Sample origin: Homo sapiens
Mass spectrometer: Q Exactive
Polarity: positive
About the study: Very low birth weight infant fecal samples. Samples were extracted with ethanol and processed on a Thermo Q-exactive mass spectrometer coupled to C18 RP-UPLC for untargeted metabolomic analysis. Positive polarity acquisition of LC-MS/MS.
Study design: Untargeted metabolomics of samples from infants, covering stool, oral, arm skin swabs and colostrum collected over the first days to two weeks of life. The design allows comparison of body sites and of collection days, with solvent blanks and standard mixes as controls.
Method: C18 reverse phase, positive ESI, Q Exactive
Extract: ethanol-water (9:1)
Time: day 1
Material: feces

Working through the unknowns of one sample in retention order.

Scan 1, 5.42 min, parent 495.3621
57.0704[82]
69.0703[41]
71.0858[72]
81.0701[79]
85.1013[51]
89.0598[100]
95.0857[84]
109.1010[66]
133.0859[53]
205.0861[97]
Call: Low-mass fragments fit 109.1010 C8H13+, 95.0857 C7H11+, 89.0598 C4H9O2+, 85.1013 C6H13+, 81.0701 C6H9+, 71.0858 C5H11+, 69.0703 C5H9+, 57.0704 C4H9+. Formula: undetermined. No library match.

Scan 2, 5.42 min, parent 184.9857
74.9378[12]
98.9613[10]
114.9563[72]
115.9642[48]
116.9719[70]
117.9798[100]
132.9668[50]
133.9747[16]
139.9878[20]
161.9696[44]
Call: Reads as inorganic or metal-containing ion.

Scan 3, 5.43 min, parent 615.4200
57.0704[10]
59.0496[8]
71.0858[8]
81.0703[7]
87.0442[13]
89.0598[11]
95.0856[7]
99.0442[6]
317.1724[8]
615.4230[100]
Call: Ion formula probably C35H60NaO7+. A better scan would help confirm this.
Fragment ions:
- m/z 57.0704 C4H9+
- m/z 59.0496 C3H7O+
- m/z 71.0858 C5H11+
- m/z 81.0703 C6H9+
- m/z 87.0442 C4H7O2+
- m/z 95.0856 C7H11+
- m/z 99.0442 C5H7O2+
- m/z 317.1724 C17H26NaO4+
- m/z 615.4230 precursor

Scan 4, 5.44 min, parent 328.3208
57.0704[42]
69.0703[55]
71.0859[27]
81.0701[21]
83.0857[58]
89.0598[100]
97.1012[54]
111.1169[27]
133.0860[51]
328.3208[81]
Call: Ion C20H42NO2+, likely [M+H]+ of C20H41NO2; structure open.
Fragment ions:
- m/z 57.0704 C4H9+
- m/z 69.0703 C5H9+
- m/z 71.0859 C5H11+
- m/z 81.0701 C6H9+
- m/z 83.0857 C6H11+
- m/z 97.1012 C7H13+
- m/z 111.1169 C8H15+
- m/z 328.3208 precursor

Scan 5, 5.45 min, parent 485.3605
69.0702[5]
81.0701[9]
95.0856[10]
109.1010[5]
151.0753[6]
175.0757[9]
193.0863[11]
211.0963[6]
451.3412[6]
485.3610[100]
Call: Ion C29H50NaO4+, likely [M+Na]+ of C29H50O4; structure open. This ion alone may not settle the call.
Fragment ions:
- m/z 69.0702 C5H9+
- m/z 81.0701 C6H9+
- m/z 95.0856 C7H11+
- m/z 109.1010 C8H13+
- m/z 151.0753 C9H11O2+
- m/z 175.0757 C11H11O2+
- m/z 193.0863 C11H13O3+
- m/z 211.0963 C11H15O4+
- m/z 485.3610 precursor

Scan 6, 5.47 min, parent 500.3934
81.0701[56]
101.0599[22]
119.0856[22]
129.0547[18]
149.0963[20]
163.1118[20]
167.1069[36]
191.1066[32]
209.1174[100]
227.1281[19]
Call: Ion C28H54NO6+, likely [M+NH4]+ of C28H50O6; structure open. A better scan would help confirm this.
Fragment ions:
- m/z 81.0701 C6H9+
- m/z 101.0599 C5H9O2+
- m/z 119.0856 C9H11+
- m/z 129.0547 C6H9O3+
- m/z 149.0963 C10H13O+
- m/z 163.1118 C11H15O+
- m/z 167.1069 C10H15O2+
- m/z 191.1066 C12H15O2+
- m/z 209.1174 C12H17O3+
- m/z 227.1281 C12H19O4+

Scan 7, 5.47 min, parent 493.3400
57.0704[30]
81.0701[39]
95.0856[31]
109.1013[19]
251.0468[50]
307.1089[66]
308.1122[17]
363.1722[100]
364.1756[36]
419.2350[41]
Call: Low-mass fragments fit 109.1013 C8H13+, 95.0856 C7H11+, 81.0701 C6H9+, 57.0704 C4H9+. Formula: undetermined. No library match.

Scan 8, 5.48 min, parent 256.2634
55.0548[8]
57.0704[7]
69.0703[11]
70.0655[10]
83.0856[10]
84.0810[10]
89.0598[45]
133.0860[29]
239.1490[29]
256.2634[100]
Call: Ion C16H34NO+, likely [M+H]+ of C16H33NO; structure open.

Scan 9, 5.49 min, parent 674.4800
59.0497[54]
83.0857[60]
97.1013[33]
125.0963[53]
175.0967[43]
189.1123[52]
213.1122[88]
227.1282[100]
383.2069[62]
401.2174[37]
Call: Ion formula probably C36H68NO10+.
Fragment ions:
- m/z 59.0497 C3H7O+
- m/z 83.0857 C6H11+
- m/z 97.1013 C7H13+
- m/z 125.0963 C8H13O+
- m/z 175.0967 C8H15O4+
- m/z 189.1123 C9H17O4+
- m/z 213.1122 C11H17O4+
- m/z 227.1282 C12H19O4+
- m/z 401.2174 C20H33O8+

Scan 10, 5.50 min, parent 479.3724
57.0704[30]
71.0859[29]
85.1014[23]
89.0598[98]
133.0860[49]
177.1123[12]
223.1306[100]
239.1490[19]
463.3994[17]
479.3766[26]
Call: Ion formula probably C27H52NaO5+.
Fragment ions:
- m/z 57.0704 C4H9+
- m/z 71.0859 C5H11+
- m/z 85.1014 C6H13+
- m/z 223.1306 C11H20NaO3+
- m/z 479.3766 precursor

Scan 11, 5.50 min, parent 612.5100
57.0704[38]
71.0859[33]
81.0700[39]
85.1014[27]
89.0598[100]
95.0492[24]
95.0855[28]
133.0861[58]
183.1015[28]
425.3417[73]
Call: Low-mass fragments fit 95.0855 C7H11+, 89.0598 C4H9O2+, 85.1014 C6H13+, 81.0700 C6H9+, 71.0859 C5H11+, 57.0704 C4H9+. Formula: undetermined. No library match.

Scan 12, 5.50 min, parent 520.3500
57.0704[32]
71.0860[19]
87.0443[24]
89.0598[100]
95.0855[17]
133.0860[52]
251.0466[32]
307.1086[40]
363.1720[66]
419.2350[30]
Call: Low-mass fragments fit 95.0855 C7H11+, 89.0598 C4H9O2+, 87.0443 C4H7O2+, 71.0860 C5H11+, 57.0704 C4H9+. Formula: undetermined. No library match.

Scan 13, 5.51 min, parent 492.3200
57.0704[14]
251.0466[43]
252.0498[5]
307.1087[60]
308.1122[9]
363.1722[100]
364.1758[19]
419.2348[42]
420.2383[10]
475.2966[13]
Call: [M+NH4]+ of C28H43O4P; best candidate, uncertain: bis(2,4-ditert-butylphenyl) hydrogen phosphate, CC(C)(C)c1ccc(OP(=O)(O)Oc2ccc(C(C)(C)C)cc2C(C)(C)C)c(C(C)(C)C)c1.
Possible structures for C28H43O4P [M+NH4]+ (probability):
- 0.64 bis(2,4-ditert-butylphenyl) hydrogen phosphate, CC(C)(C)c1ccc(OP(=O)(O)Oc2ccc(C(C)(C)C)cc2C(C)(C)C)c(C(C)(C)C)c1
- 0.04 bis(2,6-ditert-butylphenyl) hydrogen phosphate, CC(C)(C)c1cccc(C(C)(C)C)c1OP(=O)(O)Oc1c(C(C)(C)C)cccc1C(C)(C)C
- 0.03 bis(3,5-ditert-butylphenyl) hydrogen phosphate, CC(C)(C)c1cc(OP(=O)(O)Oc2cc(C(C)(C)C)cc(C(C)(C)C)c2)cc(C(C)(C)C)c1
- 0.29 something else
Fragment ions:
- m/z 57.0704 C4H9+
- m/z 251.0466 C12H12O4P+
- m/z 307.1087 C16H20O4P+ loss of C12H27N
- m/z 363.1722 C20H28O4P+ loss of C8H19N
- m/z 419.2348 C24H36O4P+ loss of C4H11N
- m/z 475.2966 C28H44O4P+ loss of NH3

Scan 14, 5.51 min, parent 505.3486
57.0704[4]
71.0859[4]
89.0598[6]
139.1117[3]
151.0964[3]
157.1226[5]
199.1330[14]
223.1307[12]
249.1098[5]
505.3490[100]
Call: Ion C28H50NaO6+, likely [M+Na]+ of C28H50O6; structure open. This ion alone may not settle the call.
Fragment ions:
- m/z 57.0704 C4H9+
- m/z 71.0859 C5H11+
- m/z 139.1117 C9H15O+
- m/z 151.0964 C6H15O4+
- m/z 157.1226 C9H17O2+
- m/z 199.1330 C11H19O3+
- m/z 223.1307 C11H20NaO3+
- m/z 249.1098 C12H18NaO4+
- m/z 505.3490 precursor

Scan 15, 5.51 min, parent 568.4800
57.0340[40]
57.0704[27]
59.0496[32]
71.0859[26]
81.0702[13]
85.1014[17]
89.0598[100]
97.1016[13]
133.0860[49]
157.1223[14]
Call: Ion C30H66NO8+, likely [M+NH4]+ of C30H62O8; structure open.
Fragment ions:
- m/z 57.0340 C3H5O+
- m/z 57.0704 C4H9+
- m/z 59.0496 C3H7O+
- m/z 71.0859 C5H11+
- m/z 81.0702 C6H9+
- m/z 85.1014 C6H13+
- m/z 97.1016 C7H13+
- m/z 157.1223 C9H17O2+

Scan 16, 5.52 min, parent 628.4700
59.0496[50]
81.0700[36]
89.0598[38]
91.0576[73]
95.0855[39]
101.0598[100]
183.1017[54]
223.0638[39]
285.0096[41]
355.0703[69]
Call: Low-mass fragments fit 95.0855 C7H11+, 89.0598 C4H9O2+, 81.0700 C6H9+, 59.0496 C3H7O+. Formula: undetermined. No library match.

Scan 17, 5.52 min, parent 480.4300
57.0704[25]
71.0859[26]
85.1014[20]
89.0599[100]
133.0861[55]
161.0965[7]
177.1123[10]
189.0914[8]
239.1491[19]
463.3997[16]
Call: Low-mass fragments fit 89.0599 C4H9O2+, 85.1014 C6H13+, 71.0859 C5H11+, 57.0704 C4H9+. Formula: undetermined. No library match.

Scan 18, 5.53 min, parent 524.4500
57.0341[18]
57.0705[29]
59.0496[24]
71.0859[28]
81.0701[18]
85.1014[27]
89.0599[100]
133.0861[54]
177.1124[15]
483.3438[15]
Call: [M+NH4]+ of C28H58O7; a weak lead is CCCCCCCCCCCCCCCCOCCOCCOCCOCCOCCOCCO or something close to it.
Possible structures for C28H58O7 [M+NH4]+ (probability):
- 0.18 CCCCCCCCCCCCCCCCOCCOCCOCCOCCOCCOCCO
- 0.04 CCCCCCCCCCCCCCCCOCC(COCCOCCOCCOCCO)OC (in silico)
- 0.78 something else
Fragment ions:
- m/z 57.0341 C3H5O+
- m/z 57.0705 C4H9+
- m/z 59.0496 C3H7O+
- m/z 71.0859 C5H11+
- m/z 81.0701 C6H9+
- m/z 85.1014 C6H13+

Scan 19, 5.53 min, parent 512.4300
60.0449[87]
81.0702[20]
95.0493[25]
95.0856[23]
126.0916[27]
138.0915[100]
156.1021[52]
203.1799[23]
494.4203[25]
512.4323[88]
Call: Ion formula probably C30H58NO5+. A better scan would help confirm this.
Fragment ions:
- m/z 81.0702 C6H9+
- m/z 95.0493 C6H7O+
- m/z 95.0856 C7H11+
- m/z 156.1021 C8H14NO2+
- m/z 203.1799 C15H23+
- m/z 494.4203 C30H56NO4+ loss of H2O
- m/z 512.4323 precursor

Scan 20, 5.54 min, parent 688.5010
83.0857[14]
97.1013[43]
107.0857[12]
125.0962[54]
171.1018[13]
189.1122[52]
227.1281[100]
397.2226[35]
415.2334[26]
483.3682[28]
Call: Ion formula probably C37H70NO10+.
Fragment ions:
- m/z 83.0857 C6H11+
- m/z 97.1013 C7H13+
- m/z 107.0857 C8H11+
- m/z 125.0962 C8H13O+
- m/z 171.1018 C9H15O3+
- m/z 189.1122 C9H17O4+
- m/z 227.1281 C12H19O4+
- m/z 415.2334 C21H35O8+
- m/z 483.3682 C28H51O6+

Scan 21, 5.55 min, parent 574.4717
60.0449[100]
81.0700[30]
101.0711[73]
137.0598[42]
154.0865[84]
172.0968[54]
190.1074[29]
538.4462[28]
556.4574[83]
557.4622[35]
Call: Low-mass fragments fit 101.0711 C4H9N2O+, 81.0700 C6H9+, 60.0449 C2H6NO+. Formula: undetermined. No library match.

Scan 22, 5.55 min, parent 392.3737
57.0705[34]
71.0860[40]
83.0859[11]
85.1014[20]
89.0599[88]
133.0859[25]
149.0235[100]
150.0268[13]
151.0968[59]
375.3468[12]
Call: Composition C22H50NO4+; not identified further.
Fragment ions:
- m/z 57.0705 C4H9+
- m/z 71.0860 C5H11+
- m/z 83.0859 C6H11+
- m/z 85.1014 C6H13+
- m/z 151.0968 C6H15O4+
- m/z 375.3468 C22H47O4+ loss of NH3

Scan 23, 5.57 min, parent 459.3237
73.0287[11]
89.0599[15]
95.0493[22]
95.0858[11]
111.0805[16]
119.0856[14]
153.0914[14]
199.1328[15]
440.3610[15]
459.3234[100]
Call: Low-mass fragments fit 119.0856 C9H11+, 95.0858 C7H11+, 89.0599 C4H9O2+, 73.0287 C3H5O2+. Formula: undetermined. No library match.

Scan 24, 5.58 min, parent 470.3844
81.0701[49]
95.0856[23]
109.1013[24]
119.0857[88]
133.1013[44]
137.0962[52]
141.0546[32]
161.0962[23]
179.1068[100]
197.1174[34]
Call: Ion C27H52NO5+, likely [M+NH4]+ of C27H48O5; structure open.
Fragment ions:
- m/z 81.0701 C6H9+
- m/z 95.0856 C7H11+
- m/z 109.1013 C8H13+
- m/z 119.0857 C9H11+
- m/z 133.1013 C10H13+
- m/z 137.0962 C9H13O+
- m/z 141.0546 C7H9O3+
- m/z 161.0962 C11H13O+
- m/z 179.1068 C11H15O2+
- m/z 197.1174 C11H17O3+

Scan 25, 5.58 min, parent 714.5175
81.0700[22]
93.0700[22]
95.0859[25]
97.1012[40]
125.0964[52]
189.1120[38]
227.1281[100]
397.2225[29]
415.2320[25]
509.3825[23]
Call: Ion formula probably C39H72NO10+.
Fragment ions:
- m/z 81.0700 C6H9+
- m/z 93.0700 C7H9+
- m/z 95.0859 C7H11+
- m/z 97.1012 C7H13+
- m/z 125.0964 C8H13O+
- m/z 189.1120 C9H17O4+
- m/z 227.1281 C12H19O4+
- m/z 397.2225 C21H33O7+
- m/z 415.2320 C21H35O8+
- m/z 509.3825 C30H53O6+

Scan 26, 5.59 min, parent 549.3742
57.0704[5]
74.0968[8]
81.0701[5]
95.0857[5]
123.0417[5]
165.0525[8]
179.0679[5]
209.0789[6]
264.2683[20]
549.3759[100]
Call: Ion C30H54NaO7+, likely [M+Na]+ of C30H54O7; structure open. This ion alone may not settle the call.
Fragment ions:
- m/z 57.0704 C4H9+
- m/z 81.0701 C6H9+
- m/z 95.0857 C7H11+
- m/z 123.0417 C5H8NaO2+
- m/z 165.0525 C7H10NaO3+
- m/z 179.0679 C8H12NaO3+
- m/z 209.0789 C9H14NaO4+
- m/z 549.3759 precursor

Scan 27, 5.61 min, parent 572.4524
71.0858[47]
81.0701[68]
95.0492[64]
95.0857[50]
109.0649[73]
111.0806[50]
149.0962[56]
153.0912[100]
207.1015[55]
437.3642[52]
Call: Ion C32H62NO7+, likely [M+NH4]+ of C32H58O7; structure open.
Fragment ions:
- m/z 71.0858 C5H11+
- m/z 81.0701 C6H9+
- m/z 95.0492 C6H7O+
- m/z 95.0857 C7H11+
- m/z 109.0649 C7H9O+
- m/z 111.0806 C7H11O+
- m/z 149.0962 C10H13O+
- m/z 153.0912 C9H13O2+
- m/z 207.1015 C12H15O3+
- m/z 437.3642 C27H49O4+ loss of C5H13NO3

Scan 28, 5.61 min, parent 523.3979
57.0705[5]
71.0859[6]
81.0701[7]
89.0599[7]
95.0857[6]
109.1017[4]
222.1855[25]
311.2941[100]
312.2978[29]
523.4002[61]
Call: Low-mass fragments fit 95.0857 C7H11+, 89.0599 C4H9O2+, 81.0701 C6H9+, 71.0859 C5H11+, 57.0705 C4H9+. Formula: undetermined. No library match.

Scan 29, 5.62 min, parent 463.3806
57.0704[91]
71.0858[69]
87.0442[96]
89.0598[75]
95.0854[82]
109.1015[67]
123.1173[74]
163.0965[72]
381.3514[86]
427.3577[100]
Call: Low-mass fragments fit 123.1173 C9H15+, 109.1015 C8H13+, 95.0854 C7H11+, 89.0598 C4H9O2+, 87.0442 C4H7O2+, 71.0858 C5H11+, 57.0704 C4H9+. Tentative formulas, best first: C29H51O4+ (92% of fragment height). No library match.

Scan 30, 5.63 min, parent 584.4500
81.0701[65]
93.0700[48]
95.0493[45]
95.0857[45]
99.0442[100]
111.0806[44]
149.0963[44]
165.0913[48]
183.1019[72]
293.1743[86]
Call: Ion formula probably C33H62NO7+.
Fragment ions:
- m/z 81.0701 C6H9+
- m/z 93.0700 C7H9+
- m/z 95.0493 C6H7O+
- m/z 95.0857 C7H11+
- m/z 99.0442 C5H7O2+
- m/z 111.0806 C7H11O+
- m/z 149.0963 C10H13O+
- m/z 165.0913 C10H13O2+
- m/z 183.1019 C10H15O3+
- m/z 293.1743 C17H25O4+

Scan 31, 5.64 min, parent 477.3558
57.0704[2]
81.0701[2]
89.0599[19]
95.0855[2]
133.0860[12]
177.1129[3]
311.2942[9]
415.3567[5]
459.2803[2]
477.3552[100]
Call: Ion formula probably C27H50NaO5+. A better scan would help confirm this.
Fragment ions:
- m/z 57.0704 C4H9+
- m/z 81.0701 C6H9+
- m/z 95.0855 C7H11+
- m/z 311.2942 C20H39O2+ loss of C7H11NaO3
- m/z 415.3567 C26H48NaO2+ loss of CH2O3
- m/z 477.3552 precursor

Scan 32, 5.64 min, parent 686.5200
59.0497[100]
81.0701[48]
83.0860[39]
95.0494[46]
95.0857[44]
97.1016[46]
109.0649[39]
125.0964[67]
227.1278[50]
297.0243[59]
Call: Ion formula probably C38H72NO9+.
Fragment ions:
- m/z 59.0497 C3H7O+
- m/z 81.0701 C6H9+
- m/z 83.0860 C6H11+
- m/z 95.0494 C6H7O+
- m/z 95.0857 C7H11+
- m/z 97.1016 C7H13+
- m/z 109.0649 C7H9O+
- m/z 125.0964 C8H13O+
- m/z 227.1278 C12H19O4+

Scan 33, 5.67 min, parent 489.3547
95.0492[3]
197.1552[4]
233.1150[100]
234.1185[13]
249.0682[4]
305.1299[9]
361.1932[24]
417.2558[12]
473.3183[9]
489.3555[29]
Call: Ion C28H50NaO5+, likely [M+Na]+ of C28H50O5; structure open.
Fragment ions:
- m/z 233.1150 C12H18NaO3+
- m/z 489.3555 precursor

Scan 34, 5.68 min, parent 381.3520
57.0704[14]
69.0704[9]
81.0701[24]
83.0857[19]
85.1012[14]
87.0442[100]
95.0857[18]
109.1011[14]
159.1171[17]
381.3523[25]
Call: Low-mass fragments fit 159.1171 C12H15+, 109.1011 C8H13+, 95.0857 C7H11+, 87.0442 C4H7O2+, 85.1012 C6H13+, 83.0857 C6H11+, 81.0701 C6H9+, 69.0704 C5H9+, 57.0704 C4H9+. Formula: undetermined. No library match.
